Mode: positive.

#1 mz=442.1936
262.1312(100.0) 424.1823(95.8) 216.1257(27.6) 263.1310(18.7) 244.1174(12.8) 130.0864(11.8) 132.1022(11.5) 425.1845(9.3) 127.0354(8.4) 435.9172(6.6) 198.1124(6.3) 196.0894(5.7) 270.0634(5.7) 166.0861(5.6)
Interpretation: Mass differences fit H2O to 424.1823, C6H12O6 to 262.1312. Best ion formula, uncertain: C17H32NO12+. A better scan would help confirm this. RT = 36 s

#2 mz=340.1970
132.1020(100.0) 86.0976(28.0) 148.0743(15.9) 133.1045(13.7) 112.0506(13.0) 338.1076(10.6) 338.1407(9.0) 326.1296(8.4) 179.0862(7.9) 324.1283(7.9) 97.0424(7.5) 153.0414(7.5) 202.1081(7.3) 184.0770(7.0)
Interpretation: Fragments with one fitting formula: 86.0976 C5H12N+. Often a marker: 86.0976 (leucine or isoleucine immonium); isomers are possible. Formula candidates: C14H30NO8+, score 0.28. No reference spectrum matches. RT = 36 s

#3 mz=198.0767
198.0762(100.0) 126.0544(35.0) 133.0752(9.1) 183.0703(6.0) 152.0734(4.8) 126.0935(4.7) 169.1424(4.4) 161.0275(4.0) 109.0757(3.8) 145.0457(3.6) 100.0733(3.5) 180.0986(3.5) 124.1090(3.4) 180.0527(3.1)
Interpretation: Likely formula C9H11NO4 ([M+H]+, ion C9H12NO4+). RT = 47 s

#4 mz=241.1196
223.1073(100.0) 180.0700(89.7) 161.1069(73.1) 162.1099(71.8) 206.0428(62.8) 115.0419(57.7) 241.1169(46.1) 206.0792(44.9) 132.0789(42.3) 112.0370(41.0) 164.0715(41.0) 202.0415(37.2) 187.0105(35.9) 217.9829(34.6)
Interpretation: Best ion formula, uncertain: C11H17N2O4+. A better scan would help confirm this. RT = 73 s

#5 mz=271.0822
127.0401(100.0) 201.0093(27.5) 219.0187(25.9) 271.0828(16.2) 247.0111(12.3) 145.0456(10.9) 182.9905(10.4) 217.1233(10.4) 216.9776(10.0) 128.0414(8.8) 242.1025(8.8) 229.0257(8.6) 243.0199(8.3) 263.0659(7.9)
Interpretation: Best ion formula, uncertain: C12H15O7+. RT = 84 s

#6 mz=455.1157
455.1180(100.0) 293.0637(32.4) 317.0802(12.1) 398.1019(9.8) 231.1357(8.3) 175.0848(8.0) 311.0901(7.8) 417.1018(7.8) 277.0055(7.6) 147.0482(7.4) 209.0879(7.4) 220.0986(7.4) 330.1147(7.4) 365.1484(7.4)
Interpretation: Mass differences fit C6H10O5 to 293.0637. Best ion formula, uncertain: C18H24NaO12+. A better scan would help confirm this. RT = 97 s

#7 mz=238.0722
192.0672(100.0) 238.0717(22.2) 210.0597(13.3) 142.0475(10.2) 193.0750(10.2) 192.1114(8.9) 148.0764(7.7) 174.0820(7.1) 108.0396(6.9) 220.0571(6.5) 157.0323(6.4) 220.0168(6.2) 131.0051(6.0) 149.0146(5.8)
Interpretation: Mass differences fit CH2O2 to 192.0672. Fragment formulas: 192.0672 C10H10NO3+, 148.0764 C9H10NO+. Likely formula C11H11NO5 ([M+H]+, ion C11H12NO5+). RT = 122 s

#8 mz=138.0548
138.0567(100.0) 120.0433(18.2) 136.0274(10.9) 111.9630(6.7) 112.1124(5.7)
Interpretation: Mass differences fit H2O to 120.0433. Best ion formula, uncertain: C7H8NO2+. A better scan would help confirm this. RT = 128 s

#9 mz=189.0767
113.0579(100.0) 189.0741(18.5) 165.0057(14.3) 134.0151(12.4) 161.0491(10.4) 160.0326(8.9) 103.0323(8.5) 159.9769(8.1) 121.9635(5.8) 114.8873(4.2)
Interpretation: Formula candidates: C9H9N4O+, score 0.27. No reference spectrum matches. RT = 135 s

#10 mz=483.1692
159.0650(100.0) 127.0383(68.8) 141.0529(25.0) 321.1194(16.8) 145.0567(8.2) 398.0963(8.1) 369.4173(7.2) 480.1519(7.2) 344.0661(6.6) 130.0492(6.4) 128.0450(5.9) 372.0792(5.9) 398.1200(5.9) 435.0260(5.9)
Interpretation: Mass differences fit C12H20O10 to 159.0650. Likely formula C19H30O14 ([M+H]+, ion C19H31O14+). A better scan would help confirm this. RT = 152 s

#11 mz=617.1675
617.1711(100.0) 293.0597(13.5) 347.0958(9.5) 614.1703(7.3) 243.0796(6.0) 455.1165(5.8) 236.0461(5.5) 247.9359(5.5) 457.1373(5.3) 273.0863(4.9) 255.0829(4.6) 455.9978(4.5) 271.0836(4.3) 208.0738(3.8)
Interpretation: Mass differences fit C6H10O5 to 455.1165, C12H20O10 to 293.0597. Best ion formula, uncertain: C24H34NaO17+. RT = 159 s

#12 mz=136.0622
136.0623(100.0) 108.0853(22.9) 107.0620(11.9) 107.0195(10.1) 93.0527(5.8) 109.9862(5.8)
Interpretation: Best ion formula, uncertain: C5H6N5+. RT = 159 s

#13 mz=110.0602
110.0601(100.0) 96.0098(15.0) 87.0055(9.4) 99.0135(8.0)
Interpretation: Best ion formula, uncertain: C6H8NO+. RT = 179 s

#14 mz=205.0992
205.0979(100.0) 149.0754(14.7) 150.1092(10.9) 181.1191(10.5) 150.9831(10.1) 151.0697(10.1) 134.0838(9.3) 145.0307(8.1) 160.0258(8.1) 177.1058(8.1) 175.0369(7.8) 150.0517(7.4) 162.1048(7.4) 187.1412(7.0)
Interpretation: Best ion formula, uncertain: C11H13N2O2+. A better scan would help confirm this. RT = 194 s

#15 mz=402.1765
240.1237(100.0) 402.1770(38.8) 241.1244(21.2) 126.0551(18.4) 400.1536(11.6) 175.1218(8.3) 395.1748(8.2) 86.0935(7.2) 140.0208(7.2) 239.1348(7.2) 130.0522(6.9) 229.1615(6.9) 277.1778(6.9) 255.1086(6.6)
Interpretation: Mass differences fit C6H10O5 to 240.1237. Peaks explained: 255.1086 C9H19O8+, 240.1237 C12H18NO4+, 126.0551 C6H8NO2+. Best ion formula, uncertain: C18H28NO9+. RT = 198 s

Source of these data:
Source: Mus musculus
Instrument: maXis
Material: liver
Treatment: saline, Streptococcus
Dataset: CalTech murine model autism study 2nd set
